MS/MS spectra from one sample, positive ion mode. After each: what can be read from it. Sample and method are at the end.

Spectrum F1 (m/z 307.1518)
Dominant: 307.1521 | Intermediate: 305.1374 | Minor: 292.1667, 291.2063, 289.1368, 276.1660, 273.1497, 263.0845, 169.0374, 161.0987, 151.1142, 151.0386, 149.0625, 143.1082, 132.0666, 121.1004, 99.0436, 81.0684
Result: Best ion formula, uncertain: C15H24NaO5+. A better scan would help confirm this. Retention 182 s.

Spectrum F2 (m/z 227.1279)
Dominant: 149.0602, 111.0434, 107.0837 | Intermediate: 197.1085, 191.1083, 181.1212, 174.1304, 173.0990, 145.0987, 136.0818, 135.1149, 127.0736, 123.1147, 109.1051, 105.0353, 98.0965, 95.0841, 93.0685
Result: The ion is C12H19O4+. Some main peaks are unassigned, so the spectrum may be mixed. Retention 186 s.

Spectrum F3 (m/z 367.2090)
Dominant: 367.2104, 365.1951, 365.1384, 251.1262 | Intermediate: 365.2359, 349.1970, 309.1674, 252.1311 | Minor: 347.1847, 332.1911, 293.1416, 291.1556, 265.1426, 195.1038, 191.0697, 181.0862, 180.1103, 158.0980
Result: The ion is C18H32NaO6+. Retention 186 s.

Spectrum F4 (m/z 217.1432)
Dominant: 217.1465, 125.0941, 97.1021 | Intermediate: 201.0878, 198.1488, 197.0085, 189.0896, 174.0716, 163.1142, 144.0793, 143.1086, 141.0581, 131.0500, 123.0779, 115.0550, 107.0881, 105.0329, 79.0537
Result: No formula scored well. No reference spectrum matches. Retention 171 s.

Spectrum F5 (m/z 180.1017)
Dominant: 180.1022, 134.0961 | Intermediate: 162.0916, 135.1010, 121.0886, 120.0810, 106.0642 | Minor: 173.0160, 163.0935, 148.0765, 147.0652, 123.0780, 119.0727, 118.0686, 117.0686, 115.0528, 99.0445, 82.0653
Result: Ion C10H14NO2+, likely [M+H]+ of C10H13NO2; structure open. Retention 191 s.
Annotated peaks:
  180.1022 C10H14NO2+ (precursor)
  162.0916 C10H12NO+ (loss of H2O)
  134.0961 C9H12N+ (loss of CH2O2)
  121.0886 C8H11N+•
  120.0810 C8H10N+ (loss of C2H4O2)
  119.0727 C8H9N+•
  106.0642 C7H8N+ (loss of C3H6O2)
  99.0445 C5H7O2+ (loss of C5H7N)
  82.0653 C5H8N+ (loss of C5H6O2)

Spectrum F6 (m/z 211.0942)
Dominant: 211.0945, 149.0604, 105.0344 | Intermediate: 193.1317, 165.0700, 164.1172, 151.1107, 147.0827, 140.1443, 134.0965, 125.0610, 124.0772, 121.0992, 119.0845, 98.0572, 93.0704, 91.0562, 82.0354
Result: Best ion formula, uncertain: C9H16NaO4+. A better scan would help confirm this. Retention 181 s.

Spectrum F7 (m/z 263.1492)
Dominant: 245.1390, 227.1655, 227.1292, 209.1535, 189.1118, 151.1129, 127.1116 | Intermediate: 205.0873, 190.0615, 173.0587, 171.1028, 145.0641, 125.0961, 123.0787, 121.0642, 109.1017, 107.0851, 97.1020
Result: Ion C12H23O6+, likely [M+H]+ of C12H22O6; structure open. Retention 177 s.

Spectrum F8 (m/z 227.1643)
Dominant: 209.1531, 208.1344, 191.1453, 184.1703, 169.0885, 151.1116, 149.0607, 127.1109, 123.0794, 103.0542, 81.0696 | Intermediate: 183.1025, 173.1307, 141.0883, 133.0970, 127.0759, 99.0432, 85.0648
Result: Precursor loses H2O to 209.1531. Fragments with one fitting formula: 151.1116 C10H15O+, 85.0648 C5H9O+, 81.0696 C6H9+. No formula scored well. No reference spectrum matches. Retention 173 s.

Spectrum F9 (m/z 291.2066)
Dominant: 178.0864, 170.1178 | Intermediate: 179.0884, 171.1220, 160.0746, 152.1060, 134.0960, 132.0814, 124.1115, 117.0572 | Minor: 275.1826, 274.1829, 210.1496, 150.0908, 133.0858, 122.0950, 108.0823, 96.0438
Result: Best ion formula, uncertain: C17H27N2O2+. Retention 180 s.
Annotated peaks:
  210.1496 C12H20NO2+ (loss of C5H7N)
  178.0864 C10H12NO2+
  170.1178 C9H16NO2+
  160.0746 C10H10NO+
  152.1060 C9H14NO+
  134.0960 C9H12N+
  132.0814 C9H10N+
  124.1115 C8H14N+
  96.0438 C5H6NO+

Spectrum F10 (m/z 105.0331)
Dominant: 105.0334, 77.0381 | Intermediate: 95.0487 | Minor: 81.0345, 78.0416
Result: The ion is C7H5O+. A better scan would help confirm this. Retention 188 s.
Annotated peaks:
  105.0334 C7H5O+ (precursor)
  77.0381 C6H5+ (loss of CO)

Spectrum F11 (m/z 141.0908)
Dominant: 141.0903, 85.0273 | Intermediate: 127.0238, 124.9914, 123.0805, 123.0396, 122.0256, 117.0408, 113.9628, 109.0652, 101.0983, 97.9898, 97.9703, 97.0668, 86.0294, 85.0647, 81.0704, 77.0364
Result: The ion is C8H13O2+. A better scan would help confirm this. Retention 184 s.
Annotated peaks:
  141.0903 C8H13O2+ (precursor)
  123.0805 C8H11O+ (loss of H2O)
  109.0652 C7H9O+ (loss of CH4O)
  85.0647 C5H9O+ (loss of C3H4O)
  85.0273 C4H5O2+ (loss of C4H8)
  81.0704 C6H9+ (loss of C2H4O2)
Chance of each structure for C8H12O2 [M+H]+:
  2,3,6-trimethyl-2,3-dihydropyran-4-one, CC1=CC(=O)C(C)C(C)O1, p=17%
  Hepialone, CCC1CC(=O)C=C(C)O1, p=8%
  2,2,6-trimethyl-3H-pyran-4-one, CC1=CC(=O)CC(C)(C)O1, p=5%
  2-ethyl-5-methyl-2,3-dihydropyran-4-one, CCC1CC(=O)C(C)=CO1, p=4%
  other, p=66%

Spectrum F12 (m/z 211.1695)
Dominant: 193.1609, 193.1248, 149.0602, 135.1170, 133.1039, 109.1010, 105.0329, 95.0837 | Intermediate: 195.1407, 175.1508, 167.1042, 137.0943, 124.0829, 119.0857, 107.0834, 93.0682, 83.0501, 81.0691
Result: The ion is C13H23O2+. A better scan would help confirm this. Some main peaks are unassigned, so the spectrum may be mixed. Retention 178 s.

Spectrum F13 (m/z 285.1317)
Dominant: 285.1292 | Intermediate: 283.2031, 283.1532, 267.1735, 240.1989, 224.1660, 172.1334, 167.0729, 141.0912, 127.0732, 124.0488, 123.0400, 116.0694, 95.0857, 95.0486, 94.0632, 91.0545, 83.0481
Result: Best ion formula, uncertain: C12H22NaO6+. Another ion of the same compound would help confirm this. Retention 176 s.

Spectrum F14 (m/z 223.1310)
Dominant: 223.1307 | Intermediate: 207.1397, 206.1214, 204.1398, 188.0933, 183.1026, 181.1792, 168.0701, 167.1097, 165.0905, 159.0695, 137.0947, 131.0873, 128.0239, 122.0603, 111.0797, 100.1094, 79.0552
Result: Precursor loses H2O + NH3 to 188.0933. No formula scored well. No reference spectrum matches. Retention 183 s.

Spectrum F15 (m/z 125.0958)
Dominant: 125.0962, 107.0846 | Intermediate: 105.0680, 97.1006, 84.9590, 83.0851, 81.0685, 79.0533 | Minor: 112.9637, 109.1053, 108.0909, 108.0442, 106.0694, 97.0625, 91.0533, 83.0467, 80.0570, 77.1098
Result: Ion C8H13O+, likely [M+H]+ of C8H12O; structure open. A better scan would help confirm this. Retention 174 s.
Annotated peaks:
  125.0962 C8H13O+ (precursor)
  107.0846 C8H11+ (loss of H2O)
  97.1006 C7H13+ (loss of CO)
  91.0533 C7H7+ (loss of CH6O)
  83.0851 C6H11+ (loss of C2H2O)
  79.0533 C6H7+ (loss of C2H6O)
Chance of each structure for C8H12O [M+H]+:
  2,3-Dimethyl-2-cyclohexen-1-one, CC1=C(C)C(=O)CCC1, p=15%
  2-methylidenecycloheptan-1-one, C=C1CCCCCC1=O, p=4%
  other, p=81%

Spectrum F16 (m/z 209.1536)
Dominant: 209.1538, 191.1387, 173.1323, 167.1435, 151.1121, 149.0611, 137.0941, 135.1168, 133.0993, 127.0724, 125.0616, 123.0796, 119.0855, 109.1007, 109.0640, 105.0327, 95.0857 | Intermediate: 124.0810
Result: The ion is C13H21O2+. Retention 179 s.

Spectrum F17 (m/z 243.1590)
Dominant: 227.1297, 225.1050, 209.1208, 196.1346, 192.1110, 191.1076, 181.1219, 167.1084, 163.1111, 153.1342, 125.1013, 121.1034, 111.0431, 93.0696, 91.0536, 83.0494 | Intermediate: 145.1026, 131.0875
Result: The ion is C13H23O4+. Retention 186 s.

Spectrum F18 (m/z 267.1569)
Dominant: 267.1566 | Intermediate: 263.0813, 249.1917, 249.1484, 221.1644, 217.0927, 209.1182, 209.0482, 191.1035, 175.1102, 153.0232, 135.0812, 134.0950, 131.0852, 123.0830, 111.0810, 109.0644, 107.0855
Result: Best ion formula, uncertain: C13H24NaO4+. The call may need more than this one scan. Retention 181 s.

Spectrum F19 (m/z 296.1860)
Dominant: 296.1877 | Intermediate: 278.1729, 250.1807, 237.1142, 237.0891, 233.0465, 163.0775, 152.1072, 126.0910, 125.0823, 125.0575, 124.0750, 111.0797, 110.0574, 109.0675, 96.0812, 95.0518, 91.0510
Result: Precursor loses CH2O2 to 250.1807. Fragments with one fitting formula: 152.1072 C9H14NO+, 126.0910 C7H12NO+, 125.0823 C5H9N4+, 96.0812 C6H10N+. No formula scored well. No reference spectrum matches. Retention 174 s.

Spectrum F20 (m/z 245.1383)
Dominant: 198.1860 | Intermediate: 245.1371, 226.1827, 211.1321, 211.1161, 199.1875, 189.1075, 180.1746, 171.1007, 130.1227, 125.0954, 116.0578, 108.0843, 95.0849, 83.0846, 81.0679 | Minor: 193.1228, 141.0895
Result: Best ion formula, uncertain: C12H21O5+. Some main peaks are unassigned, so the spectrum may be mixed. Retention 178 s.

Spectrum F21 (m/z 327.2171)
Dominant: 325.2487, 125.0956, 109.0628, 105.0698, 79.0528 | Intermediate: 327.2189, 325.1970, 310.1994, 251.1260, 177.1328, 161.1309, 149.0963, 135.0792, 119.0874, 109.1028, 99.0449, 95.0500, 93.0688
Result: The ion is C18H31O5+. A better scan would help confirm this. Some main peaks are unassigned, so the spectrum may be mixed. Retention 186 s.

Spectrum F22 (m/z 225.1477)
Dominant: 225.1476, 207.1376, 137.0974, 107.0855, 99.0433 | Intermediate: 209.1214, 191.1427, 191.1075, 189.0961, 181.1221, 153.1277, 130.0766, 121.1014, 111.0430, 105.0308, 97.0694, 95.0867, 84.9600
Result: The ion is C13H21O3+. A better scan would help confirm this. Retention 185 s.

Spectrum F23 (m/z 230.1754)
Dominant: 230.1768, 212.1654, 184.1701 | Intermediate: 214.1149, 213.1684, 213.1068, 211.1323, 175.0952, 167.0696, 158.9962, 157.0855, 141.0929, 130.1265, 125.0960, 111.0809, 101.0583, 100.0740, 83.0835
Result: Precursor loses H2O to 212.1654, CH2O2 to 184.1701. Fragments with one fitting formula: 157.0855 C8H13O3+, 125.0960 C8H13O+. No formula scored well. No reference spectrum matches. Retention 170 s.

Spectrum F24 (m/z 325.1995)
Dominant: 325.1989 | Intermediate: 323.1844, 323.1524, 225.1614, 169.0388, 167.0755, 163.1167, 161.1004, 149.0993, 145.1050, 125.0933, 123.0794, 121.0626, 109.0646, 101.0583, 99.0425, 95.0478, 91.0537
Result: Fragments with one fitting formula: 109.0646 C7H9O+, 91.0537 C7H7+. Possible markers: 91.0537 (benzyl or tropylium). No formula scored well. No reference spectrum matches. Retention 185 s.

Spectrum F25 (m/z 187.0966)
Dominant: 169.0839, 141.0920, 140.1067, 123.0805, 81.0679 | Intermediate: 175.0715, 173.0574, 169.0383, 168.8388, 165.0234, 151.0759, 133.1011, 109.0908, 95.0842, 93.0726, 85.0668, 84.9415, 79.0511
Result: Precursor loses 2 H2O to 151.0759, CH2O2 to 141.0920, CH2O2 + H2O to 123.0805. Fragments with one fitting formula: 133.1011 C10H13+, 123.0805 C8H11O+. No formula scored well. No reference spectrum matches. Retention 171 s.

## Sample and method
Organism: Homo sapiens
Mass spectrometer: maXis
Study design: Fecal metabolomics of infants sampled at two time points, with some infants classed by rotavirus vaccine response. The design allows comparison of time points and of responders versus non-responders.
Material: stool
Extract: ethanol extraction
Recent antibiotic use: <1 month
Data set: CMI - UVA Fecal Metabolomics 10.11.2018
Keywords: CMI, GNPS, Fecal, Metabolomics
Accession: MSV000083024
